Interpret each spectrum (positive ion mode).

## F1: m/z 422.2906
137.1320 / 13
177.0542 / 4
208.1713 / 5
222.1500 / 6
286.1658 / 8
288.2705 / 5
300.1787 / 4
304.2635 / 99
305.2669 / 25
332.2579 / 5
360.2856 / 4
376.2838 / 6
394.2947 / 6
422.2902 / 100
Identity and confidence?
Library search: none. Candidate ion formulas, none certain: C24H40NO5+ 0.85. The first would be C24H39NO5 as [M+H]+. If C24H40NO5+: fragments: 394.2947 C23H40NO4+, 332.2579 C21H34NO2+, 304.2635 C20H34NO+, 286.1658 C14H24NO5+, 222.1500 C13H20NO2+, 177.0542 C10H9O3+, 137.1320 C10H17+. It comes off at 7.0 min.

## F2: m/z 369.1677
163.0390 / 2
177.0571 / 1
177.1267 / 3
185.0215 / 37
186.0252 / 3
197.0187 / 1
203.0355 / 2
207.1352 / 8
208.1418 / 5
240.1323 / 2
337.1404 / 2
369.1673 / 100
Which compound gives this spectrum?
Tentatively COC(C)(C)C(O)CCC(C)=CCOc1ccc2ccc(=O)oc2c1 (C20H26O5, [M+Na]+). Estimated probability 0.54. It comes off at 6.0 min.
Peak formulas, by exact mass: 163.0390 C9H7O3+ | 185.0215 C9H6NaO3+ | 207.1352 C11H20NaO2+ | 337.1404 C19H22NaO4+ | 369.1673 precursor
Chance of each structure for C20H26O5 [M+Na]+: COC(C)(C)C(O)CCC(C)=CCOc1ccc2ccc(=O)oc2c1: 0.54 | other: 0.46

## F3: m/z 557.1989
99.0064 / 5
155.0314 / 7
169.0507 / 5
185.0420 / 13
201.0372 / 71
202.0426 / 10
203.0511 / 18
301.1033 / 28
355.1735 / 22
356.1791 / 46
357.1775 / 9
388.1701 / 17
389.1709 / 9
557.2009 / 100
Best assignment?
Ion formula probably C27H34NaO11+. It comes off at 5.2 min.

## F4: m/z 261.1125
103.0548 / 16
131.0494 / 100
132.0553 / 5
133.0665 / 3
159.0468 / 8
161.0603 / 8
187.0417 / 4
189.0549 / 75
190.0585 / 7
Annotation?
[M+H]+ of C15H16O4; a weak lead is Isomeranzin, COc1ccc2ccc(=O)oc2c1CC(=O)C(C)C or something close to it. Likely class: Coumarins and derivatives. Estimated probability 0.56. It comes off at 6.5 min.
Peak formulas, by exact mass: 103.0548 C8H7+ | 131.0494 C9H7O+ | 161.0603 C10H9O2+ | 189.0549 C11H9O3+
Chance of each structure: Meranzin, COc1ccc2ccc(=O)oc2c1CC(O)C(C)(C)O as [M+H-H2O]+: 0.13 | Isomeranzin, COc1ccc2ccc(=O)oc2c1CC(=O)C(C)C as [M+H]+: 0.09 | Meranzin, COc1ccc2ccc(=O)oc2c1CC1OC1(C)C as [M+H]+: 0.08 | other: 0.70

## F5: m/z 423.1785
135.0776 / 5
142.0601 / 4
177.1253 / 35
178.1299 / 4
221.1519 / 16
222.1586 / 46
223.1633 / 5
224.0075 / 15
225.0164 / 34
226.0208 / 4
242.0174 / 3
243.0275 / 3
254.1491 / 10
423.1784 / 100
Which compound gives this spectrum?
Ion C23H28NaO6+, likely [M+Na]+ of C23H28O6; structure open. Likely class: Coumarins and derivatives. Estimated probability 1.00. It comes off at 6.8 min.
Peak formulas, by exact mass: 135.0776 C7H12NaO+ | 177.1253 C10H18NaO+ | 221.1519 C12H22NaO2+ | 225.0164 C11H6NaO4+ | 243.0275 C11H8NaO5+ | 423.1784 precursor
Chance of each structure for C23H28O6 [M+Na]+: CCOC(C)(C)C(O)CCC(C)=CCOc1c2ccoc2cc2oc(=O)ccc12: 0.30 | CCOC(CCC(C)=CCOc1c2occc2cc2ccc(=O)oc12)C(C)(C)O: 0.09 | CCOC(CCC(C)=CCOc1c2ccoc2cc2oc(=O)ccc12)C(C)(C)O (in silico): 0.06 | other: 0.55

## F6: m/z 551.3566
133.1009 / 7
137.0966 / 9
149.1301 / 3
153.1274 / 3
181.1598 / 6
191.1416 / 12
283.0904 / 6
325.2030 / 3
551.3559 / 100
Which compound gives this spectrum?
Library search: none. Formula: undetermined. Low-mass fragments fit 153.1274 C10H17O+, 137.0966 C9H13O+, 133.1009 C10H13+. It comes off at 7.6 min.

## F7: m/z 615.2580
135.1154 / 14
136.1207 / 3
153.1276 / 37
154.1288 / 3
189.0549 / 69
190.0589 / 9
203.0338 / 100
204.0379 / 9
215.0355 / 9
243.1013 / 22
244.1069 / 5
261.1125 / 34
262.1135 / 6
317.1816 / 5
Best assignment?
Ion formula probably C36H39O9+. Another ion of the same compound would help confirm this. Estimated probability 0.59. It comes off at 8.2 min.
Peak formulas, by exact mass: 153.1276 C10H17O+ | 189.0549 C11H9O3+ | 203.0338 C11H7O4+ | 243.1013 C15H15O3+ | 261.1125 C15H17O4+

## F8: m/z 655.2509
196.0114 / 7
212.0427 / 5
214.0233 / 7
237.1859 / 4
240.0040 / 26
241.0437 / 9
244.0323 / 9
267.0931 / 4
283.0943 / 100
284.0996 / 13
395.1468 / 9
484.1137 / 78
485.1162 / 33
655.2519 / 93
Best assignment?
Ion C36H40NaO10+, likely [M+Na]+ of C36H40O10; structure open. Estimated probability 0.80. It comes off at 7.0 min.
Peak formulas, by exact mass: 237.1859 C15H25O2+ | 283.0943 C15H16NaO4+ | 395.1468 C21H24NaO6+ | 484.1137 C26H21NaO8+• | 655.2519 precursor
Chance of each structure for C36H40O10 [M+Na]+: COc1ccc2ccc(=O)oc2c1CC1OC2(C=Cc3c(cc4occc4c3OCC=C(C)CCC(O)C(C)(C)O)O2)OC1(C)C (in silico): 0.15 | other: 0.85

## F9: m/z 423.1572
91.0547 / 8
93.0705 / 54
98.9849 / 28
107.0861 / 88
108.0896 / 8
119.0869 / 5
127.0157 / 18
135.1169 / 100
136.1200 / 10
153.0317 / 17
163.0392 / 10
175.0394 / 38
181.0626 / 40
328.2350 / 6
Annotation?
Ion formula probably C21H28O7P+. Estimated probability 0.54. It comes off at 6.1 min.
Peak formulas, by exact mass: 91.0547 C7H7+ | 93.0705 C7H9+ | 98.9849 H4O4P+ | 107.0861 C8H11+ | 127.0157 C2H8O4P+ | 135.1169 C10H15+ | 153.0317 C4H10O4P+ | 163.0392 C9H7O3+ | 175.0394 C10H7O3+ | 181.0626 C6H14O4P+

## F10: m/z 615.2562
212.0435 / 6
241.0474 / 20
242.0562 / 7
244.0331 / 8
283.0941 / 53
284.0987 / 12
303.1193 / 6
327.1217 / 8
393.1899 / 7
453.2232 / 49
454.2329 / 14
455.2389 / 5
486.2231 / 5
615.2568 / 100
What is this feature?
Ion C34H40NaO9+, likely [M+Na]+ of C34H40O9; structure open. Estimated probability 0.78. It comes off at 6.9 min.
Peak formulas, by exact mass: 241.0474 C12H10NaO4+ | 242.0562 C12H11NaO4+• | 283.0941 C15H16NaO4+ | 327.1217 C17H20NaO5+ | 393.1899 C19H30NaO7+ | 454.2329 C25H35NaO6+• | 615.2568 precursor

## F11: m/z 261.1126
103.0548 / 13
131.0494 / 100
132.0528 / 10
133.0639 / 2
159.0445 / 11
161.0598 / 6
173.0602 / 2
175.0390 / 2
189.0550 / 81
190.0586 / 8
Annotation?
[M+H]+ of C15H16O4; a weak lead is Isomeranzin, COc1ccc2ccc(=O)oc2c1CC(=O)C(C)C or something close to it. Likely class: Coumarins and derivatives. Estimated probability 0.56. It comes off at 5.3 min.
Peak formulas, by exact mass: 103.0548 C8H7+ | 131.0494 C9H7O+ | 159.0445 C10H7O2+ | 161.0598 C10H9O2+ | 189.0550 C11H9O3+
Chance of each structure: Meranzin, COc1ccc2ccc(=O)oc2c1CC(O)C(C)(C)O as [M+H-H2O]+: 0.13 | Isomeranzin, COc1ccc2ccc(=O)oc2c1CC(=O)C(C)C as [M+H]+: 0.09 | Meranzin, COc1ccc2ccc(=O)oc2c1CC1OC1(C)C as [M+H]+: 0.08 | other: 0.70

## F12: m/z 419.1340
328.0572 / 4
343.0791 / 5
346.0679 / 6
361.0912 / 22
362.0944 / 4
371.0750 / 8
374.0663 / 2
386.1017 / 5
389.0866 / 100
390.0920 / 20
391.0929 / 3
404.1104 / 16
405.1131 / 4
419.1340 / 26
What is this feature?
[M+H]+ of C21H22O9; a weak lead is 7-Hydroxy-3,3',4',5,6,8-hexamethoxyflavone, COc1ccc(-c2oc3c(OC)c(O)c(OC)c(OC)c3c(=O)c2OC)cc1OC or something close to it. Likely class: Flavonoids. Estimated probability 0.53. It comes off at 6.1 min.
Peak formulas, by exact mass: 361.0912 C18H17O8+ | 389.0866 C19H17O9+ | 404.1104 C20H20O9+• | 419.1340 precursor
Chance of each structure for C21H22O9 [M+H]+: COc1ccc(-c2oc3c(OC)c(OC)c(OC)c(O)c3c(=O)c2OC)cc1OC: 0.30 | Natsudaidain, COc1ccc(-c2oc3c(OC)c(OC)c(OC)c(OC)c3c(=O)c2O)cc1OC: 0.07 | 7-Hydroxy-3,3',4',5,6,8-hexamethoxyflavone, COc1ccc(-c2oc3c(OC)c(O)c(OC)c(OC)c3c(=O)c2OC)cc1OC: 0.05 | Gardenin A, COc1cc(-c2cc(=O)c3c(O)c(OC)c(OC)c(OC)c3o2)cc(OC)c1OC: 0.03 | other: 0.55

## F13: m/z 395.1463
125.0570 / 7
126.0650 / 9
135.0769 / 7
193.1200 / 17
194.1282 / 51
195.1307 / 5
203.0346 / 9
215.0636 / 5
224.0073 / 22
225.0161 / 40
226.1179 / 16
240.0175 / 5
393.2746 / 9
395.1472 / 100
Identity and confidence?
Composition C21H24NaO6+; not identified further. It comes off at 5.6 min.

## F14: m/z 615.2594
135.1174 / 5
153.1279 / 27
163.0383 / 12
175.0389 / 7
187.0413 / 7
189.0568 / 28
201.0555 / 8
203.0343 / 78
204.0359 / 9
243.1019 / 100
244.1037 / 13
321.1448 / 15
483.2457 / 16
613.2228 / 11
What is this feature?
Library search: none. Formula: undetermined. Low-mass fragments fit 153.1279 C10H17O+, 135.1174 C10H15+. It comes off at 7.8 min.

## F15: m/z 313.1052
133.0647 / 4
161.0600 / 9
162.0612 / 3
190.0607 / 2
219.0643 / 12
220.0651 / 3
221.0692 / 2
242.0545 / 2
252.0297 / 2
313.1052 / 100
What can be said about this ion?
Composition C16H18NaO5+; not identified further. It comes off at 5.6 min.

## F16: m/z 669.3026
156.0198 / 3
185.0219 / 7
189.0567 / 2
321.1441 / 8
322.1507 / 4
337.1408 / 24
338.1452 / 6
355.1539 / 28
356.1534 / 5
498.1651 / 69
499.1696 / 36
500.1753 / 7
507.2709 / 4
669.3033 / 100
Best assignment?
Ion C38H46NaO9+, likely [M+Na]+ of C38H46O9; structure open. A better scan would help confirm this. Estimated probability 0.81. It comes off at 7.6 min.
Peak formulas, by exact mass: 185.0219 C9H6NaO3+ | 337.1408 C19H22NaO4+ | 355.1539 C21H23O5+ | 498.1651 C28H27NaO7+• | 507.2709 C29H40NaO6+ | 669.3033 precursor
Chance of each structure for C38H46O9 [M+Na]+: CC(=CCOc1ccc2ccc(=O)oc2c1)CCC(OC(CCC(C)=CCOc1ccc2ccc(=O)oc2c1)C(C)(C)O)C(C)(C)O (in silico): 0.12 | other: 0.88

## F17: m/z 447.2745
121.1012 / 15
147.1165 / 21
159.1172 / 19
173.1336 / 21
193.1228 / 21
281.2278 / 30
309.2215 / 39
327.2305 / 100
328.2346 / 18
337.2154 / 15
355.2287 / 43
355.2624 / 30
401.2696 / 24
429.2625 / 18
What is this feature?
Ion formula probably C26H39O6+. Estimated probability 0.77. It comes off at 7.1 min.
Peak formulas, by exact mass: 121.1012 C9H13+ | 147.1165 C11H15+ | 159.1172 C12H15+ | 173.1336 C13H17+ | 193.1228 C12H17O2+ | 281.2278 C21H29+ | 309.2215 C22H29O+ | 355.2287 C23H31O3+ | 401.2696 C25H37O4+
Chance of each structure for C26H38O6 [M+H]+: CCOC(=O)C1C2CC3C4(C)CCCC(C)(C(=O)O)C4CCC3(C=C2C(C)C)C1C(=O)O: 0.26 | other: 0.74

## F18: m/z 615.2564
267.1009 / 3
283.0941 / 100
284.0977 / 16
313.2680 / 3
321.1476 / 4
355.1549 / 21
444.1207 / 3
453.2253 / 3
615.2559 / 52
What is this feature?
Ion C34H40NaO9+, likely [M+Na]+ of C34H40O9; structure open. A better scan would help confirm this. Estimated probability 0.72. It comes off at 6.9 min.
Peak formulas, by exact mass: 283.0941 C15H16NaO4+ | 355.1549 C21H23O5+ | 615.2559 precursor

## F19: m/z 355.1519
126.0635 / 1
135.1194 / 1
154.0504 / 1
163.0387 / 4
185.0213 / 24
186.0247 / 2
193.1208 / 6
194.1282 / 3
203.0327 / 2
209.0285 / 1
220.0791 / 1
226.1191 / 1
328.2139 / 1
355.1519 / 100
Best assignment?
Tentatively Marmin, CC(=CCOc1ccc2ccc(=O)oc2c1)CCC(O)C(C)(C)O (C19H24O5, [M+Na]+). Likely class: Coumarins and derivatives. Estimated probability 0.65. It comes off at 5.2 min.
Peak formulas, by exact mass: 163.0387 C9H7O3+ | 185.0213 C9H6NaO3+ | 193.1208 C10H18NaO2+ | 203.0327 C9H8NaO4+ | 355.1519 precursor
Chance of each structure for C19H24O5 [M+Na]+: Marmin, CC(=CCOc1ccc2ccc(=O)oc2c1)CCC(O)C(C)(C)O: 0.65 | other: 0.35

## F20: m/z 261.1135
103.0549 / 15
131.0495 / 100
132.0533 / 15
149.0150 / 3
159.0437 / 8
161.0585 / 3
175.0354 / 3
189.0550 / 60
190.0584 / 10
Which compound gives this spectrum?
[M+H]+ of C15H16O4; a weak lead is Isomeranzin, COc1ccc2ccc(=O)oc2c1CC(=O)C(C)C or something close to it. Likely class: Coumarins and derivatives. Estimated probability 0.56. It comes off at 6.5 min.
Peak formulas, by exact mass: 103.0549 C8H7+ | 131.0495 C9H7O+ | 159.0437 C10H7O2+ | 189.0550 C11H9O3+
Chance of each structure: Meranzin, COc1ccc2ccc(=O)oc2c1CC(O)C(C)(C)O as [M+H-H2O]+: 0.13 | Isomeranzin, COc1ccc2ccc(=O)oc2c1CC(=O)C(C)C as [M+H]+: 0.09 | Meranzin, COc1ccc2ccc(=O)oc2c1CC1OC1(C)C as [M+H]+: 0.08 | other: 0.70

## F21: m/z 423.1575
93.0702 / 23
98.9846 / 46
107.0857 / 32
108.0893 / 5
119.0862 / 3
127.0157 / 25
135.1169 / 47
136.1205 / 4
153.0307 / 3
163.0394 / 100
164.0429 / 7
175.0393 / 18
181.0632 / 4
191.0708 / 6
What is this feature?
Ion formula probably C21H28O7P+. Estimated probability 0.54. It comes off at 6.2 min.
Peak formulas, by exact mass: 93.0702 C7H9+ | 98.9846 H4O4P+ | 107.0857 C8H11+ | 127.0157 C2H8O4P+ | 135.1169 C10H15+ | 163.0394 C9H7O3+ | 175.0393 C10H7O3+ | 181.0632 C6H14O4P+ | 191.0708 C11H11O3+

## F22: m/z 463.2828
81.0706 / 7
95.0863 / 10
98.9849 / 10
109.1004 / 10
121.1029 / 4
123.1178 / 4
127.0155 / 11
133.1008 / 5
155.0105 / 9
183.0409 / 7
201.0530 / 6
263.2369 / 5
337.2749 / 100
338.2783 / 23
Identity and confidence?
[M+H]+ of C23H43O7P; a weak lead is CCCCCC=CCC=CCCCCCCCC(=O)OCC(O)COP(=O)(O)OCC or something close to it. Likely class: Glycerophospholipids. Estimated probability 0.53. It comes off at 7.4 min.
Peak formulas, by exact mass: 81.0706 C6H9+ | 95.0863 C7H11+ | 98.9849 H4O4P+ | 123.1178 C9H15+ | 127.0155 C2H8O4P+ | 133.1008 C10H13+ | 155.0105 C3H8O5P+ | 201.0530 C5H14O6P+ | 263.2369 C18H31O+ | 337.2749 C21H37O3+
Chance of each structure for C23H43O7P [M+H]+: CCCCCC=CCC=CCCCCCCCC(=O)OCC(O)COP(=O)(O)OCC: 0.41 | CCCCCC=CCC=CCCCCCCCC(=O)OC(CO)COP(=O)(O)OCC (in silico): 0.05 | other: 0.54

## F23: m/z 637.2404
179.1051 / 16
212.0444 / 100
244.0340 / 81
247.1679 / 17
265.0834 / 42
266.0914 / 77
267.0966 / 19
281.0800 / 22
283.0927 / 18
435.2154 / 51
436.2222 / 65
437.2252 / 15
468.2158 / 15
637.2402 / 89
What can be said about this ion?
Ion formula probably C36H38NaO9+. Estimated probability 0.69. It comes off at 7.8 min.
Peak formulas, by exact mass: 179.1051 C9H16NaO2+ | 212.0444 C11H9NaO3+• | 244.0340 C11H9NaO5+• | 247.1679 C14H24NaO2+ | 265.0834 C15H14NaO3+ | 266.0914 C15H15NaO3+• | 435.2154 C25H32NaO5+ | 468.2158 C27H32O7+• | 637.2402 precursor

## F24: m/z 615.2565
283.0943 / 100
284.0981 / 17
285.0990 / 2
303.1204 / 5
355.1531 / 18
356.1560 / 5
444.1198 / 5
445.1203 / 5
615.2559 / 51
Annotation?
Ion C34H40NaO9+, likely [M+Na]+ of C34H40O9; structure open. A better scan would help confirm this. Estimated probability 0.72. It comes off at 6.8 min.
Peak formulas, by exact mass: 283.0943 C15H16NaO4+ | 303.1204 C15H20NaO5+ | 355.1531 C19H24NaO5+ | 615.2559 precursor

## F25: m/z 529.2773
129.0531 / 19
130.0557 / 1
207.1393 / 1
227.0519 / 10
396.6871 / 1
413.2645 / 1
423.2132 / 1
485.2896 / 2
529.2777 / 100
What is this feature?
Ion C28H42NaO8+, likely [M+Na]+ of C28H42O8; structure open. Estimated probability 0.70. It comes off at 6.3 min.
Peak formulas, by exact mass: 129.0531 C4H10NaO3+ | 207.1393 C13H19O2+ | 485.2896 C27H42NaO6+ | 529.2777 precursor

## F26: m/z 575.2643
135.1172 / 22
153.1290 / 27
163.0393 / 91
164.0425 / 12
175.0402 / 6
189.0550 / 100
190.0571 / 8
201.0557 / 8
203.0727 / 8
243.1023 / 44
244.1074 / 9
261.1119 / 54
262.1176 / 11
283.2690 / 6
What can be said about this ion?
Ion formula probably C34H39O8+. Another ion of the same compound would help confirm this. Estimated probability 0.51. It comes off at 7.9 min.
Peak formulas, by exact mass: 135.1172 C10H15+ | 163.0393 C9H7O3+ | 175.0402 C10H7O3+ | 189.0550 C11H9O3+ | 201.0557 C12H9O3+ | 243.1023 C15H15O3+ | 261.1119 C15H17O4+

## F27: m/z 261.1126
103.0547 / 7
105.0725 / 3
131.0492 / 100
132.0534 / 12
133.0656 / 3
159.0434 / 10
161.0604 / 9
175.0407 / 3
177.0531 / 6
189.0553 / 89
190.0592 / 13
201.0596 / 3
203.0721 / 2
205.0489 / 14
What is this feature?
[M+H]+ of C15H16O4; a weak lead is Isomeranzin, COc1ccc2ccc(=O)oc2c1CC(=O)C(C)C or something close to it. Likely class: Coumarins and derivatives. Estimated probability 0.56. It comes off at 5.8 min.
Peak formulas, by exact mass: 103.0547 C8H7+ | 131.0492 C9H7O+ | 161.0604 C10H9O2+ | 189.0553 C11H9O3+
Chance of each structure: Meranzin, COc1ccc2ccc(=O)oc2c1CC(O)C(C)(C)O as [M+H-H2O]+: 0.13 | Isomeranzin, COc1ccc2ccc(=O)oc2c1CC(=O)C(C)C as [M+H]+: 0.09 | Meranzin, COc1ccc2ccc(=O)oc2c1CC1OC1(C)C as [M+H]+: 0.08 | other: 0.70

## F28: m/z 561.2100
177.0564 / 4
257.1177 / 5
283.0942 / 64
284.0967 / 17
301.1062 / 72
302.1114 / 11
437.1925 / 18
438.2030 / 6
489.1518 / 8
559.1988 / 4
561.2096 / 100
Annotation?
Ion C30H34NaO9+, likely [M+Na]+ of C30H34O9; structure open. Estimated probability 0.81. It comes off at 6.3 min.
Peak formulas, by exact mass: 257.1177 C16H17O3+ | 283.0942 C15H16NaO4+ | 301.1062 C15H18NaO5+ | 489.1518 C26H26NaO8+ | 561.2096 precursor
Chance of each structure for C30H34O9 [M+Na]+: COc1ccc2c(c1CC(O)C(C)(C)O)OC1(C=C2)OC(Cc2c(OC)ccc3ccc(=O)oc23)C(C)(C)O1: 0.22 | COc1ccc2ccc(=O)oc2c1CC(OC(Cc1c(OC)ccc2ccc(=O)oc12)C(C)(C)O)C(C)(C)O (in silico): 0.07 | C=C(C(=O)OC1CC(=O)C(C2OC(=O)C(=C)C2CCC(C)=O)=C1C)C(C=C1C(=O)C=CC1(C)O)CCC(C)=O: 0.06 | other: 0.65

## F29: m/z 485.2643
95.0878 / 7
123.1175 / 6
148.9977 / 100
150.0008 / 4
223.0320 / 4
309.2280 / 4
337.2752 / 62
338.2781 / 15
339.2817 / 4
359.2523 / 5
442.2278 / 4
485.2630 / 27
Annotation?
[M+Na]+ of C23H43O7P; a weak lead is CCCCCC=CCC=CCCCCCCCC(=O)OCC(O)COP(=O)(O)OCC or something close to it. Likely class: Glycerophospholipids. Estimated probability 0.52. It comes off at 7.4 min.
Peak formulas, by exact mass: 123.1175 C9H15+ | 148.9977 C2H7NaO4P+ | 337.2752 C21H37O3+ | 485.2630 precursor
Chance of each structure for C23H43O7P [M+Na]+: CCCCCC=CCC=CCCCCCCCC(=O)OCC(O)COP(=O)(O)OCC: 0.35 | CCCCCC=CCC=CCCCCCCCC(=O)OCC(O)COP(=O)(OC)OC (in silico): 0.07 | other: 0.58

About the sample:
Source given for the study: food metagenome
Instrument: maXis
Preparation in this study: Standard ethanol extraction of food; C18 reversed-phase UHPLC, Bruker maXis Impact QTOF, positive polarity LC-MS/MS.
Run details: material: Grapefruit_peel; extract: ethanol; method: C18 UHPLC, positive mode, maXis Impact
Project: GFOP - Food - plate26 fruit/veg mixed
Accession: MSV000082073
